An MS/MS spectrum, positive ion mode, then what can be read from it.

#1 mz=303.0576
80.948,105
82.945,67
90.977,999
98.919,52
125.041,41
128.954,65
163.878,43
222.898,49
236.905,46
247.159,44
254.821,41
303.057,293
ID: Likely inorganic or metal-containing ion. Confidence 0.80. Retention time: 3.5 min.

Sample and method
Species: Homo sapiens
Instrument: Q Exactive
Material: blood plasma
Study: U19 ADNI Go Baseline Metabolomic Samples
Keywords: plasma
